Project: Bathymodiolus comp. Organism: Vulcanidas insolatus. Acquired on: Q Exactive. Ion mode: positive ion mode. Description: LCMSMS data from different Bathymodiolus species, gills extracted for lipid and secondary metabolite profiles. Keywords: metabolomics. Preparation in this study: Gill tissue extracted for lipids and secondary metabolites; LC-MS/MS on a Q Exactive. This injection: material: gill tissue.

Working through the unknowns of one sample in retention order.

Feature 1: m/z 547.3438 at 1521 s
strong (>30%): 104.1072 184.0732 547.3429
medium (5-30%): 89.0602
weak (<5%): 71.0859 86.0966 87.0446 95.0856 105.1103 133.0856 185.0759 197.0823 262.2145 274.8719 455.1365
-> Fragments with one fitting formula: 104.1072 C5H14NO+, 89.0602 C4H9O2+, 86.0966 C5H12N+. Formula: undetermined. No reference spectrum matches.

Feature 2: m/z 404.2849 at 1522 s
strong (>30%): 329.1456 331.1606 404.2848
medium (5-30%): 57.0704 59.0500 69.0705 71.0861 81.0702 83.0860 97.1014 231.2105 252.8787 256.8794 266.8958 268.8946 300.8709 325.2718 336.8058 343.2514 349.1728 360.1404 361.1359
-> Fragments with one fitting formula: 97.1014 C7H13+, 83.0860 C6H11+, 81.0702 C6H9+, 71.0861 C5H11+, 69.0705 C5H9+, 57.0704 C4H9+. Formula: undetermined. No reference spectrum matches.

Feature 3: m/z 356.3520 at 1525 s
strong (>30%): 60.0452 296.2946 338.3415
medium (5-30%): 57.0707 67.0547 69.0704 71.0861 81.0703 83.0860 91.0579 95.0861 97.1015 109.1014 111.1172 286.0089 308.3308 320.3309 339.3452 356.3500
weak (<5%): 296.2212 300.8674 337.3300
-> C22H46NO2+; most likely C22H45NO2 as [M+H]+. No structure assigned.

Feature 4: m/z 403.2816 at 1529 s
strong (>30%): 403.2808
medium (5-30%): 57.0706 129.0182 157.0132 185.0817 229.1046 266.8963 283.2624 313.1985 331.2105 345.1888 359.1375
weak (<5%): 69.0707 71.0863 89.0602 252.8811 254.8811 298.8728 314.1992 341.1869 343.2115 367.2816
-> Fragments with one fitting formula: 89.0602 C4H9O2+, 71.0863 C5H11+, 57.0706 C4H9+. Formula: undetermined. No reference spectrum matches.

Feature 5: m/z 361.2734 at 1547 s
strong (>30%): 57.0706 [C4H9+] 67.0549 [C5H7+] 69.0704 [C5H9+] 79.0547 [C6H7+] 81.0705 [C6H9+] 91.0546 [C7H7+] 93.0703 [C7H9+] 95.0862 [C7H11+] 105.0703 [C8H9+] 107.0860 [C8H11+] 119.0857 [C9H11+] 121.1014 [C9H13+] 129.0549 [C6H9O3+] 131.0856 [C10H11+] 133.1013 [C10H13+] 147.1162 189.1637 [C14H21+] 269.2261 287.2365 300.2529 329.1938 361.2739 [precursor]
-> The ion is C23H37O3+. Estimated probability 1.00.

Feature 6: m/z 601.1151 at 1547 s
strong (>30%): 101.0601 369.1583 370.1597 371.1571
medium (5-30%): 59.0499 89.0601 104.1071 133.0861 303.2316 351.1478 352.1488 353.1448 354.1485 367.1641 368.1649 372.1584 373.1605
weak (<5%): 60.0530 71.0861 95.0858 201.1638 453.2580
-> Fragments with one fitting formula: 133.0861 C6H13O3+, 104.1071 C5H14NO+, 101.0601 C5H9O2+, 89.0601 C4H9O2+. Formula: undetermined. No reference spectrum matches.

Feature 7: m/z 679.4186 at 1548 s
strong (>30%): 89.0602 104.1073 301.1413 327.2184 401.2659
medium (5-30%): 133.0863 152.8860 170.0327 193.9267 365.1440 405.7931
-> Fragments with one fitting formula: 133.0863 C6H13O3+, 104.1073 C5H14NO+, 89.0602 C4H9O2+. Formula: undetermined. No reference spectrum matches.

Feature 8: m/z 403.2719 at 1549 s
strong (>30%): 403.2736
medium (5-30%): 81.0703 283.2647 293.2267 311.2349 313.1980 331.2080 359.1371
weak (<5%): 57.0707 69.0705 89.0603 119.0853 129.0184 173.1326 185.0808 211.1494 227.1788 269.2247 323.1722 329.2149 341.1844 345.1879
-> Fragments with one fitting formula: 173.1326 C13H17+, 129.0184 C5H5O4+, 89.0603 C4H9O2+, 81.0703 C6H9+, 69.0705 C5H9+. Formula: undetermined. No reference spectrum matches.

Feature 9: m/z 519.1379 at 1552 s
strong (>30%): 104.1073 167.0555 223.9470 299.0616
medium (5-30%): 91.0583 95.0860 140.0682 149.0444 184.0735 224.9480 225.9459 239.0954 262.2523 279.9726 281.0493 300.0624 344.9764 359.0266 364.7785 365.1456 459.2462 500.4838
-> Likely siloxane background ion. A better scan would help confirm this. Estimated probability 0.93.

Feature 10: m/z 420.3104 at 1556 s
strong (>30%): 57.0707 [C4H9+] 67.0549 [C5H7+] 71.0862 [C5H11+] 81.0704 [C6H9+] 95.0859 [C7H11+] 109.1015 [C8H13+] 279.2334 [C18H31O2+] 346.1600 347.1565
medium (5-30%): 69.0705 [C5H9+] 89.0601 91.0546 [C7H7+] 93.0701 [C7H9+] 119.0856 [C9H11+] 121.1011 [C9H13+] 131.0858 [C10H11+] 133.1014 [C10H13+] 137.1323 [C10H17+] 145.1012 [C11H13+] 149.0238 [C8H5O3+] 159.1170 [C12H15+] 277.2159
-> Best ion formula, uncertain: C25H42NO4+. Estimated probability 0.83.

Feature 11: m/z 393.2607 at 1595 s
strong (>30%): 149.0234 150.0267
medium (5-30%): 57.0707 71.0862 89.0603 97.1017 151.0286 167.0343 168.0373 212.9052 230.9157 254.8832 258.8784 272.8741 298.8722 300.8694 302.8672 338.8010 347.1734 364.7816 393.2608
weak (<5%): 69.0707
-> Fragments with one fitting formula: 149.0234 C8H5O3+, 97.1017 C7H13+, 89.0603 C4H9O2+, 71.0862 C5H11+. Formula: undetermined. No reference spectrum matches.

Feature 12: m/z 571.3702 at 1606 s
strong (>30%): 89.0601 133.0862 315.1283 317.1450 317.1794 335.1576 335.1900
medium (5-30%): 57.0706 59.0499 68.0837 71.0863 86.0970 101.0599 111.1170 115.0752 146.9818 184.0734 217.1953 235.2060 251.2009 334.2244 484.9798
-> Fragments with one fitting formula: 133.0862 C6H13O3+, 111.1170 C8H15+, 101.0599 C5H9O2+, 89.0601 C4H9O2+, 86.0970 C5H12N+, 71.0863 C5H11+, 59.0499 C3H7O+. Formula: undetermined. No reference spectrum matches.

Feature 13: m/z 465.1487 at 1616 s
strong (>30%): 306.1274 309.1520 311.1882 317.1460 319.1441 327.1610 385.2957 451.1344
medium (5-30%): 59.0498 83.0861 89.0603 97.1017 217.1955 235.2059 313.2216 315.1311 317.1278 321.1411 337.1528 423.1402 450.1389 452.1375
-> Losses from the precursor: C2H2O to 423.1402. Fragments with one fitting formula: 97.1017 C7H13+, 89.0603 C4H9O2+, 83.0861 C6H11+, 59.0498 C3H7O+. Formula: undetermined. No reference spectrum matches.

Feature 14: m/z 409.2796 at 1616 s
strong (>30%): 101.0601 [C5H9O2+]
medium (5-30%): 57.0707 [C4H9+] 59.0501 [C3H7O+] 69.0707 [C5H9+] 83.0862 [C6H11+] 89.0602 [C4H9O2+] 217.1948 311.1901 315.1300 317.1513 319.1414 364.2497
weak (<5%): 71.0863 80.0501 81.0700 85.1018 97.1018 133.0861 184.0737 235.2058 320.1441 335.1573
-> C20H41O8+; most likely C20H40O8 as [M+H]+. No structure assigned. Likely class: Carboxylic acids and derivatives. Estimated probability 0.90.

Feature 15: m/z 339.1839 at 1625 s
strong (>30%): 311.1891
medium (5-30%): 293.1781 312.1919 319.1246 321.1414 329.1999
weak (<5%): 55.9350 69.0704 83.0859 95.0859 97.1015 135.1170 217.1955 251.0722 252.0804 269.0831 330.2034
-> Losses from the precursor: CO to 311.1891. Candidate ion formulas, none certain: C18H28ClN2O2+, score 0.20; C15H31O6S+, score 0.13. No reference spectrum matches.
